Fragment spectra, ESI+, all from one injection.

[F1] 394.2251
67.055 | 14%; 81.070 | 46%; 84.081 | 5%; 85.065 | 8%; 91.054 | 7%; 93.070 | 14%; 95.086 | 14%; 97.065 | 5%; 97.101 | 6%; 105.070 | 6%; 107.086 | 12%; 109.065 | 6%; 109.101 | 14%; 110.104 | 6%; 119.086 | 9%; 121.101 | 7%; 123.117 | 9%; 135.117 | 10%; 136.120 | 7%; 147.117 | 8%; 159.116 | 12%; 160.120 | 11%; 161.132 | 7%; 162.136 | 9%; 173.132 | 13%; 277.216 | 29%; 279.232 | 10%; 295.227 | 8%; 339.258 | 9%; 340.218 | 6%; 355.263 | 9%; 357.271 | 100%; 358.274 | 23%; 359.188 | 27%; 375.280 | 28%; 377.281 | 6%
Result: The ion is C18H36NO6S+. A better scan would help confirm this. Elutes at 273 s.

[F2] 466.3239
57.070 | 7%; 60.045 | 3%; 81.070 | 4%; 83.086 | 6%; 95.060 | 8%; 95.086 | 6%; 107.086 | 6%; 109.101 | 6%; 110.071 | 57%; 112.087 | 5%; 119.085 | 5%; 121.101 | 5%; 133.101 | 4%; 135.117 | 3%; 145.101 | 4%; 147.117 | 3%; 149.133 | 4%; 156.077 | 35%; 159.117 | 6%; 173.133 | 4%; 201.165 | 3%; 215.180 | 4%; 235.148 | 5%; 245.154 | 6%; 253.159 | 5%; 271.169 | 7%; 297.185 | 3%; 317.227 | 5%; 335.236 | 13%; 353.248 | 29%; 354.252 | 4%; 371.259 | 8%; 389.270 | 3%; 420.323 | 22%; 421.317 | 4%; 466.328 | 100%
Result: Fragments with one fitting formula: 173.133 C13H17+, 159.117 C12H15+, 156.077 C6H10N3O2+, 149.133 C11H17+, 147.117 C11H15+, 145.101 C11H13+, 135.117 C10H15+, 133.101 C10H13+, 121.101 C9H13+, 119.085 C9H11+, 112.087 C5H10N3+, 110.071 C5H8N3+, 109.101 C8H13+, 107.086 C8H11+, 95.086 C7H11+, 95.060 C5H7N2+, 83.086 C6H11+, 81.070 C6H9+, 60.045 C2H6NO+, 57.070 C4H9+. Elutes at 278 s.

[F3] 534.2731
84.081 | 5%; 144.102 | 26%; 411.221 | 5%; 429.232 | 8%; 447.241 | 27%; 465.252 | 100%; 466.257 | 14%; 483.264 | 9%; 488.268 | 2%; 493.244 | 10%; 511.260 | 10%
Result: Tentative formulas, best first: C25H44NO9S+ (score 0.60, explains 85%). The first would be C25H43NO9S as [M+H]+. Under C25H44NO9S+: fragments: 493.244 C23H41O9S+, 465.252 C22H41O8S+, 447.241 C22H39O7S+, 429.232 C22H37O6S+, 411.221 C22H35O5S+, 144.102 C7H14NO2+, 84.081 C5H10N+. Elutes at 285 s.

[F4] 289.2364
55.055 | 44% C4H7+; 57.070 | 23% C4H9+; 67.055 | 36% C5H7+; 69.070 | 95% C5H9+; 79.054 | 11% C6H7+; 81.070 | 84% C6H9+; 83.086 | 87% C6H11+; 90.977 | 38%; 91.054 | 23% C7H7+ (C9H26O4 lost); 93.070 | 38% C7H9+ (C9H24O4 lost); 95.086 | 95% C7H11+ (C9H22O4 lost); 97.101 | 100% C7H13+ (C9H20O4 lost); 105.070 | 11% C8H9+ (C8H24O4 lost); 107.049 | 25% C7H7O+ (C9H26O3 lost); 107.085 | 30% C8H11+ (C8H22O4 lost); 109.101 | 47% C8H13+ (C8H20O4 lost); 111.117 | 45% C8H15+ (C8H18O4 lost); 119.086 | 40% C9H11+ (C7H22O4 lost); 121.101 | 74% C9H13+ (C7H20O4 lost); 123.117 | 21% C9H15+ (C7H18O4 lost); 125.096 | 20% C8H13O+ (C8H20O3 lost); 133.101 | 50% C10H13+ (C6H20O4 lost); 135.117 | 75% C10H15+ (C6H18O4 lost); 137.096 | 24% C9H13O+ (C7H20O3 lost); 137.132 | 12% C10H17+ (C6H16O4 lost); 139.112 | 21% C9H15O+ (C7H18O3 lost); 147.116 | 42% C11H15+ (C5H18O4 lost); 151.112 | 11% C10H15O+ (C6H18O3 lost); 153.128 | 19% C10H17O+ (C6H16O3 lost); 161.132 | 44%; 165.127 | 21%; 175.148 | 27% C13H19+ (C3H14O4 lost); 217.195 | 78% C16H25+ (H8O4 lost); 221.154 | 12%; 235.206 | 62% C16H27O+ (3 H2O lost); 253.216 | 51% C16H29O2+ (2 H2O lost)
Result: Ion C16H33O4+, likely [M+H]+ of C16H32O4; structure open. Likely class: Fatty Acyls. Elutes at 275 s.
Possible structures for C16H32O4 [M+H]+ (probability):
  10,16-dihydroxyhexadecanoic acid, O=C(O)CCCCCCCCC(O)CCCCCCO (13%)
  9,16-dihydroxy-palmitic acid, O=C(O)CCCCCCCC(O)CCCCCCCO (5%)
  11,16-dihydroxyhexadecanoic acid, O=C(O)CCCCCCCCCC(O)CCCCCO (3%)
  other (79%)

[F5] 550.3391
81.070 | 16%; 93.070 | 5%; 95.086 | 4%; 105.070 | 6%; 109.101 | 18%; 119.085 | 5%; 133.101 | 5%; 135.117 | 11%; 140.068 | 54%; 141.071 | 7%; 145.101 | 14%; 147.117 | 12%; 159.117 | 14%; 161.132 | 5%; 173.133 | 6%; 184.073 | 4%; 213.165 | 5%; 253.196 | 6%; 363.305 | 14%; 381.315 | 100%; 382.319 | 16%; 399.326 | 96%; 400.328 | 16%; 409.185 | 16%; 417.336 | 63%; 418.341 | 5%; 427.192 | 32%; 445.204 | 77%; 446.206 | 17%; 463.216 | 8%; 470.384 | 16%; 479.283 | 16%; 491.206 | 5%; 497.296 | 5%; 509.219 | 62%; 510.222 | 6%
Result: The ion is C27H52NO8S+. Elutes at 283 s.

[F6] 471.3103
81.070 | 30% C6H9+; 93.070 | 21% C7H9+; 95.085 | 49% C7H11+; 105.070 | 25% C8H9+; 107.086 | 37% C8H11+; 109.101 | 37% C8H13+; 111.080 | 32% C7H11O+; 119.086 | 48% C9H11+; 121.101 | 36% C9H13+; 123.117 | 17% C9H15+; 131.085 | 9% C10H11+; 133.101 | 25% C10H13+; 135.117 | 25% C10H15+; 137.096 | 20% C9H13O+; 143.085 | 9% C11H11+; 144.101 | 9%; 145.101 | 31% C11H13+; 147.117 | 42% C11H15+; 149.133 | 29% C11H17+; 159.117 | 44% C12H15+; 161.133 | 37% C12H17+; 163.148 | 32% C12H19+; 171.117 | 17% C13H15+; 173.132 | 35% C13H17+; 175.112 | 13% C12H15O+; 175.149 | 38% C13H19+; 177.164 | 19% C13H21+; 185.132 | 26% C14H17+; 187.148 | 34% C14H19+; 189.164 | 27% C14H21+; 191.144 | 17% C13H19O+; 199.148 | 22% C15H19+; 201.164 | 35% C15H21+; 215.179 | 15% C16H23+; 381.314 | 18% C27H41O+ (C2H2O4 lost); 431.277 | 100%
Result: Ion C29H43O5+, likely [M+H]+ of C29H42O5; structure open. Elutes at 282 s.

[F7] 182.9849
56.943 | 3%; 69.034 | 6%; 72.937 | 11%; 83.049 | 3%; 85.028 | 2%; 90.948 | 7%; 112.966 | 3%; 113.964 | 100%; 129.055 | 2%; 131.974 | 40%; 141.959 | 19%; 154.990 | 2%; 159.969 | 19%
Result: Reads as inorganic or metal-containing ion. Elutes at 281 s.

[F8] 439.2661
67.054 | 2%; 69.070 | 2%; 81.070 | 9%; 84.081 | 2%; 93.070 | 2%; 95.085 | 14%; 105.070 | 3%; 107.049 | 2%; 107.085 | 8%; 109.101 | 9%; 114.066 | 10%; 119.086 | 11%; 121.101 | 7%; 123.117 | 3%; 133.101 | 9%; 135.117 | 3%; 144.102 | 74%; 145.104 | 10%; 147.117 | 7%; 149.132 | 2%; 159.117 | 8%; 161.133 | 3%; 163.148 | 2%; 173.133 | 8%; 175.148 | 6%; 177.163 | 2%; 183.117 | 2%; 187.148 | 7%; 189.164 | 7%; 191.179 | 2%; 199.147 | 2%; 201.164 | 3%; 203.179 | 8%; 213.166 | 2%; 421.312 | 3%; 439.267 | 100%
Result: Fragments with one fitting formula: 173.133 C13H17+, 159.117 C12H15+, 147.117 C11H15+, 144.102 C7H14NO2+, 133.101 C10H13+, 121.101 C9H13+, 119.086 C9H11+, 114.066 C4H8N3O+, 109.101 C8H13+, 107.085 C8H11+, 95.085 C7H11+, 81.070 C6H9+. Tentative formulas, best first: C20H35N6O5+ (score 0.17, explains 92%). Elutes at 285 s.

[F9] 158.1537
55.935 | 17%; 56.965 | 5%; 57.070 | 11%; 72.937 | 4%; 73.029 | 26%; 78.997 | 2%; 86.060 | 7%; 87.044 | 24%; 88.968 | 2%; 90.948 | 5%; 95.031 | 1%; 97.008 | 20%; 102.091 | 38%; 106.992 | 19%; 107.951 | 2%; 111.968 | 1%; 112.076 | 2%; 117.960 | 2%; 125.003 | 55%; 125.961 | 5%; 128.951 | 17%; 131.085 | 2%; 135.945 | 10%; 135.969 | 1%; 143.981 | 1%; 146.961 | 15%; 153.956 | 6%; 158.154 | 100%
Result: Ion C9H20NO+, likely [M+H]+ of C9H19NO; structure open. Much of the strong signal is not assigned to this ion. Elutes at 272 s.

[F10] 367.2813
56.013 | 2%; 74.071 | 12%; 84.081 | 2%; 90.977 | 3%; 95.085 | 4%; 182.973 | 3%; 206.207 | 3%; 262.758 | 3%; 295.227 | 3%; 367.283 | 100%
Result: Fragments with one fitting formula: 95.085 C7H11+, 84.081 C5H10N+, 74.071 C2H8N3+, 56.013 C2H2NO+. Elutes at 281 s.

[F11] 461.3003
69.070 | 17% C5H9+; 82.065 | 3%; 84.081 | 96% C5H10N+; 86.096 | 3%; 93.070 | 3%; 95.086 | 3%; 100.112 | 4%; 119.086 | 3%; 128.071 | 14% C6H10NO2+; 130.086 | 44% C6H12NO2+; 133.065 | 15% C9H9O+; 145.101 | 3%; 149.096 | 3%; 159.117 | 3%; 166.159 | 9% C11H20N+; 183.186 | 8% C11H23N2+; 208.097 | 9% C11H14NO3+; 217.159 | 3%; 255.170 | 12% C13H23N2O3+; 274.143 | 86% C16H20NO3+ (C10H21NO2 lost); 275.145 | 3%; 291.168 | 7%; 314.212 | 3%; 319.165 | 8% C17H23N2O4+ (C9H18O lost); 337.175 | 100% C17H25N2O5+ (C9H16 lost); 338.179 | 10%; 342.207 | 9% C21H28NO3+ (C5H13NO2 lost); 361.248 | 4% C21H33N2O3+ (C5H8O2 lost); 375.227 | 20% C21H31N2O4+ (C5H10O lost); 377.244 | 3%; 393.239 | 63% C21H33N2O5+ (C5H8 lost); 394.241 | 10%; 405.238 | 23% C22H33N2O5+ (C4H8 lost); 433.307 | 8% C25H41N2O4+ (CO lost); 443.291 | 13% C26H39N2O4+ (H2O lost); 461.301 | 27% precursor
Result: Ion C26H41N2O5+, likely [M+H]+ of C26H40N2O5; structure open. Elutes at 282 s.

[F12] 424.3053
83.086 | 3%; 95.085 | 7% C7H11+; 121.101 | 4%; 143.086 | 6% C11H11+; 145.101 | 5% C11H13+; 157.101 | 6% C12H13+; 159.117 | 3%; 169.101 | 3%; 171.117 | 3%; 183.117 | 5% C14H15+; 185.132 | 4% C14H17+; 197.132 | 4%; 199.148 | 5% C15H19+; 209.132 | 9% C16H17+; 211.148 | 4%; 223.149 | 3%; 225.164 | 6% C17H21+ (C7H21NO5 lost); 227.143 | 10% C16H19O+ (C8H23NO4 lost); 235.148 | 18%; 245.153 | 18%; 253.159 | 19%; 271.169 | 29%; 272.172 | 3%; 285.185 | 6%; 297.184 | 9%; 311.200 | 5% C21H27O2+ (C3H15NO3 lost); 317.226 | 20%; 318.229 | 3%; 335.237 | 48% C24H31O+ (H11NO4 lost); 336.240 | 6%; 353.248 | 100% C24H33O2+ (H9NO3 lost); 354.251 | 13%; 360.254 | 4%; 371.258 | 35% C24H35O3+ (2 H2O + NH3 lost); 372.262 | 5%; 389.269 | 20% C24H37O4+ (H2O + NH3 lost)
Result: [M+NH4]+ of C24H38O5; best candidate, uncertain: 7-Ketodeoxycholic acid, CC(CCC(=O)O)C1CCC2C3C(=O)CC4CC(O)CCC4(C)C3CC(O)C12C. Likely class: Steroids and steroid derivatives. Elutes at 277 s.
Possible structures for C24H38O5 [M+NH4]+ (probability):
  7-Ketodeoxycholic acid, CC(CCC(=O)O)C1CCC2C3C(=O)CC4CC(O)CCC4(C)C3CC(O)C12C (67%)
  other (33%)

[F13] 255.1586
57.070 | 10% C4H9+ (C10H14O4 lost); 69.070 | 2%; 83.085 | 2%; 84.960 | 9%; 87.044 | 11% C4H7O2+ (C10H16O2 lost); 95.085 | 8% C7H11+ (C7H12O4 lost); 101.060 | 2%; 107.085 | 3%; 109.101 | 19% C8H13+ (C6H10O4 lost); 111.080 | 2%; 135.080 | 5% C9H11O+ (C5H12O3 lost); 137.096 | 7% C9H13O+ (C5H10O3 lost); 139.075 | 11% C8H11O2+ (C6H12O2 lost); 149.132 | 11% C11H17+ (C3H6O4 lost); 151.148 | 10% C11H19+ (C3H4O4 lost); 158.927 | 8%; 167.143 | 9% C11H19O+ (C3H4O3 lost); 172.097 | 14%; 175.148 | 2%; 176.939 | 7%; 191.144 | 3%; 195.138 | 100% C12H19O2+ (C2H4O2 lost); 196.141 | 7%; 204.933 | 8%; 222.943 | 2%; 232.928 | 16%; 236.238 | 14%; 237.240 | 6%; 250.938 | 7%; 255.159 | 7% precursor
Result: Ion C14H23O4+, likely [M+H]+ of C14H22O4; structure open. Elutes at 286 s.

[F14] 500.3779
57.034 | 8% C3H5O+; 59.050 | 100% C3H7O+; 81.070 | 2%; 90.977 | 2%; 95.086 | 6% C7H11+; 97.065 | 2%; 107.086 | 5% C8H11+; 109.101 | 4% C8H13+; 115.076 | 4% C6H11O2+; 117.091 | 36% C6H13O2+; 119.086 | 3%; 121.102 | 4% C9H13+; 133.101 | 5% C10H13+; 140.068 | 4%; 145.101 | 6% C11H13+; 157.102 | 2%; 159.117 | 7% C12H15+; 161.133 | 6% C12H17+; 171.117 | 4% C13H15+; 173.133 | 7% C13H17+; 175.133 | 15% C9H19O3+; 175.148 | 4% C13H19+; 185.133 | 5% C14H17+; 187.149 | 5% C14H19+; 199.149 | 2%; 201.163 | 2%; 233.175 | 4%
Result: [M+NH4]+ of C24H50O9; best candidate, uncertain: PPG (8), CC(O)COC(C)COC(C)COC(C)COC(C)COC(C)COC(C)COC(C)CO. Likely class: Organooxygen compounds. Elutes at 276 s.
Possible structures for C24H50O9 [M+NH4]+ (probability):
  PPG (8), CC(O)COC(C)COC(C)COC(C)COC(C)COC(C)COC(C)COC(C)CO (68%)
  CC(O)COC(C)COC(C)COC(C)COCC(C)OCC(C)OCC(C)OCC(C)O (6%)
  other (26%)

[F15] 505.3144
69.070 | 13% C5H9+; 81.070 | 15% C6H9+; 95.086 | 26% C7H11+; 104.107 | 100%; 105.070 | 12% C8H9+; 107.086 | 11% C8H11+; 109.101 | 25% C8H13+; 118.087 | 8%; 119.085 | 42% C9H11+; 121.101 | 14% C9H13+; 131.085 | 8% C10H11+; 133.101 | 24% C10H13+; 145.101 | 28% C11H13+; 147.117 | 22% C11H15+; 149.096 | 12% C10H13O+; 157.101 | 13% C12H13+; 159.117 | 36% C12H15+; 161.133 | 25% C12H17+; 163.075 | 9% C10H11O2+; 171.117 | 14% C13H15+; 173.133 | 40% C13H17+; 175.148 | 12% C13H19+; 183.117 | 13% C14H15+; 185.133 | 12% C14H17+; 187.149 | 30% C14H19+; 189.164 | 12% C14H21+; 191.143 | 11% C13H19O+; 199.148 | 13% C15H19+; 219.139 | 10%; 233.154 | 14% C15H21O2+; 423.287 | 8%; 427.196 | 8%; 451.283 | 8% C29H39O4+ (3 H2O lost); 463.215 | 13%; 464.222 | 8%; 469.296 | 12% C29H41O5+ (2 H2O lost)
Result: The ion is C29H45O7+. A better scan would help confirm this. Elutes at 272 s.

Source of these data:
Organism: Mus musculus
Mass spectrometer: Q Exactive
Preparation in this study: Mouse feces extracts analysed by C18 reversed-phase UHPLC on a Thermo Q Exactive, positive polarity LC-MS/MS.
Medium: normal chow diet
Genotype: ob/ob leptin-deficient
Material: feces
Dataset: SEED - Fpr1
Accession: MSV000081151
